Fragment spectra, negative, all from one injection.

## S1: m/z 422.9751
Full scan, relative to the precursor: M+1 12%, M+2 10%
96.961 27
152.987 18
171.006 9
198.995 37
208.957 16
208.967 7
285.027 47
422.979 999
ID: Likely inorganic or metal-containing ion. A better scan would help confirm this. RT 130 s. Collision energy 30.

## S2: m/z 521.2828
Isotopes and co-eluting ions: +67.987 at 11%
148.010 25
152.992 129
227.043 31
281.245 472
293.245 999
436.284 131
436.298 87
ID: Probably LPG 19:2, C25H47O9P, as [M-H]-. RT 130 s. Collision energy 30.
Peaks: 281.245 C18H33O2-; 293.245 C19H33O2-

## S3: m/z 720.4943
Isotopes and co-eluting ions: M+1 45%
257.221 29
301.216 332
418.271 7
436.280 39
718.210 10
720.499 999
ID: A weak lead: PE O-36:6, C41H72NO7P, [M-H]-. RT 130 s. Collision energy 30.
Peaks: 301.216 C20H29O2-; 436.280 C21H43NO6P-; 720.499 C41H71NO7P- (precursor)

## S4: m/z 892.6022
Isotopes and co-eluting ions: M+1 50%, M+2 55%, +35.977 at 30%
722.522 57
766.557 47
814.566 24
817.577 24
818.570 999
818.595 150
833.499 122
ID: A weak lead: PC 40:6, C48H84NO8P, [M+CH3COO]-. RT 130 s. Collision energy 30.

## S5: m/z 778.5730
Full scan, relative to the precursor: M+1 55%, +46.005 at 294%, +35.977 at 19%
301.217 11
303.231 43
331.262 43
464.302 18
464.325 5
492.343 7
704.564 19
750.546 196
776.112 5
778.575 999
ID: C45H81NO7P-; most likely C45H82NO7P as [M-H]-. No structure assigned. Likely class: Glycerophospholipids. A better scan would help confirm this. RT 131 s. Collision energy 30.
Peaks: 301.217 C20H29O2-; 303.231 C20H31O2-; 331.262 C22H35O2-; 750.546 C43H77NO7P- (C2H4 lost); 778.575 C45H81NO7P- (precursor)

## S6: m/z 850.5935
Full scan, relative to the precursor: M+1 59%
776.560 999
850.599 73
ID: Probably PC O-38:6, C46H82NO7P, as [M+CH3COO]-. A better scan would help confirm this. RT 131 s. Collision energy 30.

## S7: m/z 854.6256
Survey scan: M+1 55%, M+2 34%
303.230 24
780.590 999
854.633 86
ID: C48H89NO9P-; most likely C46H86NO7P as [M+CH3COO]-. No structure assigned. Likely class: Glycerophospholipids. RT 131 s. Collision energy 30.

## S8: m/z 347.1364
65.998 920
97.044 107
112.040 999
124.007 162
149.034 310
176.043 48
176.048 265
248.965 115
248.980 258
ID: Candidate ion formulas, none certain: C14H24N2O6P- 0.26. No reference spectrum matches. The spectrum may be mixed. RT 132 s. Collision energy 30.

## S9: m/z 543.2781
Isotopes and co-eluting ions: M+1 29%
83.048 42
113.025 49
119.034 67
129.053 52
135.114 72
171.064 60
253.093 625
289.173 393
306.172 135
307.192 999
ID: Tentative composition C27H43O11-. RT 132 s. Collision energy 30.
Peaks: 83.048 C5H7O-; 113.025 C5H5O3-; 119.034 C4H7O4-; 253.093 C9H17O8-; 307.192 C18H27O4-

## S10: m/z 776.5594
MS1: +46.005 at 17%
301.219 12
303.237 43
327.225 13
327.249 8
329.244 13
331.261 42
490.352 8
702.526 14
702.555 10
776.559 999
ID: Tentative composition C45H79NO7P-. A better scan would help confirm this. RT 132 s. Collision energy 30.
Peaks: 301.219 C20H29O2-; 329.244 C22H33O2-; 331.261 C22H35O2-; 702.555 C43H77NO4P- (C2H2O3 lost); 776.559 C45H79NO7P- (precursor)

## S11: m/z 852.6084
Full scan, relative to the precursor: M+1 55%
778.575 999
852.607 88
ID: A weak lead: PC O-38:6, C46H82NO7P, [M+CH3COO]-. What was isolated is the M+2 isotope of that ion. RT 132 s. Collision energy 30.

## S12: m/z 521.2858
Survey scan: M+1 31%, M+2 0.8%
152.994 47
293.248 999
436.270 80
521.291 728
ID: A weak lead: LPG 19:2, C25H47O9P, [M-H]-. RT 133 s. Collision energy 30.
Peaks: 152.994 C3H6O5P-; 293.248 C19H33O2-; 521.291 C25H46O9P- (precursor)

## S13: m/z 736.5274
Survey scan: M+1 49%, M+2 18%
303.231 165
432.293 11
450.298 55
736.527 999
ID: Tentative composition C42H75NO7P-. RT 133 s. Collision energy 30.
Peaks: 303.231 C20H31O2-; 450.298 C22H45NO6P-; 736.527 C42H75NO7P- (precursor)

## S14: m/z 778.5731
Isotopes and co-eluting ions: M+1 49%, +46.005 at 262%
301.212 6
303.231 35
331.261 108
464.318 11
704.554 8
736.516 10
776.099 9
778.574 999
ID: C45H81NO7P-; most likely C45H82NO7P as [M-H]-. No structure assigned. Likely class: Glycerophospholipids. RT 133 s. Collision energy 30.
Peaks: 303.231 C20H31O2-; 331.261 C22H35O2-; 464.318 C23H47NO6P-; 778.574 C45H81NO7P- (precursor)

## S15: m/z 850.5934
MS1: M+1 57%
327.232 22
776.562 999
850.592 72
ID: Probably PC O-38:6, C46H82NO7P, as [M+CH3COO]-. RT 133 s. Collision energy 30.

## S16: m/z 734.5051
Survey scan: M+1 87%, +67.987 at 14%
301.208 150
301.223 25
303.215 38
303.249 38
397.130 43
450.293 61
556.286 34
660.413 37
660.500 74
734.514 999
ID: Tentative composition C42H73NO7P-. RT 134 s. Collision energy 30.
Peaks: 450.293 C22H45NO6P-; 734.514 C42H73NO7P- (precursor)

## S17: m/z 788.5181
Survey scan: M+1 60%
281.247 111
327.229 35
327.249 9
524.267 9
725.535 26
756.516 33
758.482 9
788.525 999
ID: C45H75NO8P-; most likely C45H76NO8P as [M-H]-. No structure assigned. Likely class: Glycerophospholipids. RT 134 s. Collision energy 30.
Peaks: 281.247 C18H33O2-; 758.482 C43H69NO8P- (C2H6 lost); 788.525 C45H75NO8P- (precursor)

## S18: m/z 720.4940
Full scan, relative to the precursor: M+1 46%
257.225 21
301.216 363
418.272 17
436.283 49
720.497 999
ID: A weak lead: PE O-36:6, C41H72NO7P, [M-H]-. RT 134 s. Collision energy 30.
Peaks: 257.225 C19H29-; 301.216 C20H29O2-; 418.272 C21H41NO5P-; 436.283 C21H43NO6P-; 720.497 C41H71NO7P- (precursor)

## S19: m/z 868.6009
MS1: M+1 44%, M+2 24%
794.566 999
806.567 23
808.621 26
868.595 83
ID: Tentative composition C48H87NO10P-. Likely class: Glycerophospholipids. RT 134 s. Collision energy 30.
Peaks: 794.566 C45H81NO8P- (C3H6O2 lost)

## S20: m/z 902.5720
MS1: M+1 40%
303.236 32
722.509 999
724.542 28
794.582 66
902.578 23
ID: Tentative composition C47H85NO13P-. A better scan would help confirm this. RT 134 s. Collision energy 30.
Peaks: 722.509 C41H73NO7P- (C6H12O6 lost); 902.578 C47H85NO13P- (precursor)

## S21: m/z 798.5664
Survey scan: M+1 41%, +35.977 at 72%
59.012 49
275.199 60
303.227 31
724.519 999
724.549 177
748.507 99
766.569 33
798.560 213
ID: Probably PC O-34:4, C42H78NO7P, as [M+CH3COO]-. A better scan would help confirm this. RT 135 s. Collision energy 30.
Peaks: 59.012 C2H3O2-; 275.199 C18H27O2-; 724.519 C41H75NO7P- (C3H6O2 lost); 798.560 C44H81NO9P- (precursor)

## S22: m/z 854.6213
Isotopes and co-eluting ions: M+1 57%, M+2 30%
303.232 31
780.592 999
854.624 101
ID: C48H89NO9P-; most likely C46H86NO7P as [M+CH3COO]-. No structure assigned. Likely class: Glycerophospholipids. RT 135 s. Collision energy 30.

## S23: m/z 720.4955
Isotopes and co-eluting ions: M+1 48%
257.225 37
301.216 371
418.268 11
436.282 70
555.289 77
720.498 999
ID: A weak lead: PE O-36:6, C41H72NO7P, [M-H]-. RT 135 s. Collision energy 30.
Peaks: 257.225 C19H29-; 301.216 C20H29O2-; 436.282 C21H43NO6P-; 720.498 C41H71NO7P- (precursor)

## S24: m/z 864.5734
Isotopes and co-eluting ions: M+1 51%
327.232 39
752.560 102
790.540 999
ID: Probably PC 38:6, C46H80NO8P, as [M+CH3COO]-. RT 136 s. Collision energy 30.

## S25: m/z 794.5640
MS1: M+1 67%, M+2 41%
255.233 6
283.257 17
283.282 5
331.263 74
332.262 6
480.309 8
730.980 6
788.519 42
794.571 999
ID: C45H81NO8P-; most likely C45H82NO8P as [M-H]-. No structure assigned. Likely class: Glycerophospholipids. RT 137 s. Collision energy 30.
Peaks: 255.233 C16H31O2-; 331.263 C22H35O2-; 480.309 C23H47NO7P-; 794.571 C45H81NO8P- (precursor)

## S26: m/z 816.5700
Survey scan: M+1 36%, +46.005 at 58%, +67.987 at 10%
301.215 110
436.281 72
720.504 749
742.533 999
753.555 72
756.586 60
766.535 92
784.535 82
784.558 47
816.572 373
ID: A weak lead: PC 34:3, C42H78NO8P, [M+CH3COO]-. What was isolated is the M+2 isotope of that ion. RT 138 s. Collision energy 30.

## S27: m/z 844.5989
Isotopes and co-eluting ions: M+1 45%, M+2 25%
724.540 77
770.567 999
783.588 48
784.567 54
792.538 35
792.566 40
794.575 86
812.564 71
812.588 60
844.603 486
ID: Probably PC 36:2, C44H84NO8P, as [M+CH3COO]-. RT 138 s. Collision energy 30.
Peaks: 770.567 C43H81NO8P- (C3H6O2 lost); 783.588 C45H84O8P- (CH3NO2 lost); 812.588 C45H83NO9P- (CH4O lost); 844.603 C46H87NO10P- (precursor)

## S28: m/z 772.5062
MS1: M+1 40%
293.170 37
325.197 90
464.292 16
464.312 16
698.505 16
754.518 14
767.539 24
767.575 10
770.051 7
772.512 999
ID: Tentatively CCCCCCCCCCCCCCCCC=COCC(COP(=O)(O)OCCN)OC(=O)CC=CCC1C(O)CC(O)C1C=CC(O)CCCCC or a related isomer (C41H76NO10P, [M-H]-). Likely class: Glycerophospholipids. RT 139 s. Collision energy 30.
Structure candidates for C41H76NO10P [M-H]-, most likely first: 0.39 CCCCCCCCCCCCCCCCC=COCC(COP(=O)(O)OCCN)OC(=O)CC=CCC1C(O)CC(O)C1C=CC(O)CCCCC; 0.27 CCCCCCCCCCCCCCCCC=COC(COC(=O)CC=CCC1C(O)CC(O)C1C=CC(O)CCCCC)COP(=O)(O)OCCN; 0.34 not listed
Peaks: 325.197 C25H25-; 464.292 C26H43NO4P-; 464.312 C23H47NO6P-; 698.505 C39H73NO7P- (C2H2O3 lost); 772.512 C41H75NO10P- (precursor)

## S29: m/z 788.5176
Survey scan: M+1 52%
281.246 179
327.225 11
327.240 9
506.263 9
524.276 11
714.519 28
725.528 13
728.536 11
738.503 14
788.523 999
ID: C45H75NO8P-; most likely C45H76NO8P as [M-H]-. No structure assigned. Likely class: Glycerophospholipids. RT 139 s. Collision energy 30.
Peaks: 281.246 C18H33O2-; 506.263 C27H41NO6P-; 524.276 C27H43NO7P-; 714.519 C43H73NO5P- (C2H2O3 lost); 738.503 C41H73NO8P- (C4H2 lost); 788.523 C45H75NO8P- (precursor)

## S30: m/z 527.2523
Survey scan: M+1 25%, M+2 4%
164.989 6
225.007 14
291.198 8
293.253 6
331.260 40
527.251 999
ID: A weak lead: SQMG 14:0, C23H44O11S, [M-H]-. A better scan would help confirm this. RT 139 s. Collision energy 30.
Peaks: 225.007 C6H9O7S-; 291.198 C15H31O3S-; 331.260 C22H35O2- (CH8O9S lost); 527.251 C23H43O11S- (precursor)

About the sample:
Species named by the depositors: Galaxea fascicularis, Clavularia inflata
MS platform: ABI Sciex 6600 TripleTOF
Study design: Two symbiotic corals, the stony coral Galaxea fascicularis and the soft coral Clavularia inflata, were exposed to acute heat stress (33 °C for 72 h) or kept at 27 °C. Whole holobiont metabolomes were compared to identify lineage-specific thermal responses.
This injection: treatment: heat stress (33 °C); material: whole coral holobiont; method: HILIC, negative mode; time: 72 h; chromatography: HILIC; ACQUITY UPLC BEH Amide (100 x 2.1mm,1.7um)
Dataset: Lineage-Specific Thermal Tolerance Mechanisms in Stony and Soft Corals: Insights from Photophysiology and Metabolomics
Repository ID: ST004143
